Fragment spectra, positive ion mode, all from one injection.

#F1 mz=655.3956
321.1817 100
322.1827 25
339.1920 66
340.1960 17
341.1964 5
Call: Ion formula probably C40H56NaO6+. Observed at 459 s.

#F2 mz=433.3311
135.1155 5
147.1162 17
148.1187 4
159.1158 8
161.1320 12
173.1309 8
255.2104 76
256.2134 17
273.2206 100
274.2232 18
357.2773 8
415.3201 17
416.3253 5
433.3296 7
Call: [M+H]+ of C27H44O4; a weak lead is Barbourgenin, CC1C2C(CC3C4CCC5CC(O)CCC5(C)C4CCC32C)OC12CCC(CO)CO2 or something close to it. Observed at 516 s.

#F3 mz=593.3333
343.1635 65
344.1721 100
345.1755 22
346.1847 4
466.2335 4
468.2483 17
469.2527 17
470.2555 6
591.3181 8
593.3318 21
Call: C33H45N4O6+; most likely C33H44N4O6 as [M+H]+. No structure assigned. Class: Tetrapyrroles and derivatives. Observed at 322 s.
Ranked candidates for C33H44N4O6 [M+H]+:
CCC1=C(C)C(Cc2[nH]c(C=C3N=C(CC4NC(=O)C(C)C4CC)C(C)=C3CCC(=O)O)c(CCC(=O)O)c2C)NC1=O (in silico) 16%
none of these 84%

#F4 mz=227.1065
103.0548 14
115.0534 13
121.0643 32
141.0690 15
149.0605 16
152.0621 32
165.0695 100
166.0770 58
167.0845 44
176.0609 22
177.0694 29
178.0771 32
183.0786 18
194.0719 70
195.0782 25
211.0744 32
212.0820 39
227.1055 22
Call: [M+H]+ of C15H14O2; best candidate, uncertain: Pinosylvin methyl ether, COc1cc(O)cc(C=Cc2ccccc2)c1. Class: Stilbenes. Observed at 434 s.
Ranked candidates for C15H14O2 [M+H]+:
Pinosylvin methyl ether, COc1cc(O)cc(C=Cc2ccccc2)c1 62%
5-methoxy-2-[(E)-2-phenylethenyl]phenol, COc1ccc(C=Cc2ccccc2)c(O)c1 6%
none of these 32%

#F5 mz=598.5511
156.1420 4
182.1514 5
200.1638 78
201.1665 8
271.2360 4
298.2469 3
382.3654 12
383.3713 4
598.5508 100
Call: Ion formula probably C35H72N3O4+. Observed at 563 s.

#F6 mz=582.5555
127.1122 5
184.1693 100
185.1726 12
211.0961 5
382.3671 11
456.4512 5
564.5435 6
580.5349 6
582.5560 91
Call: Candidate ion formulas, none certain: C40H72NO+ (68% of fragment height); C35H72N3O3+ (88% of fragment height). Top candidate: [M+H]+ of C40H71NO. Observed at 583 s.

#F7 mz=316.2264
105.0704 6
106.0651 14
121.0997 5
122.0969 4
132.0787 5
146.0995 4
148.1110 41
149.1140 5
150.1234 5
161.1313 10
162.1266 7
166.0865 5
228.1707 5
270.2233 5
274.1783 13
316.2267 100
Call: C20H30NO2+; most likely C20H29NO2 as [M+H]+. No structure assigned. Observed at 311 s.
Ranked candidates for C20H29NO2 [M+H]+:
CC(C)c1cc2c(cc1N)C1(C)CCCC(C)(C(=O)O)C1CC2 13%
CC(C)c1ccc2c(c1N)CCC1C(C)(C(=O)O)CCCC21C 9%
none of these 78%

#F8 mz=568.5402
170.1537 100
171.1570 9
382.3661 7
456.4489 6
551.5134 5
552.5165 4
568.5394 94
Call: Candidate ion formulas, none certain: C34H70N3O3+ (85% of fragment height); C39H70NO+ (74% of fragment height). Top candidate: [M+H]+ of C34H69N3O3. Observed at 568 s.

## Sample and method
Species named by the depositors: Homo sapiens
Instrument: maXis
Dataset: Mattress Dust
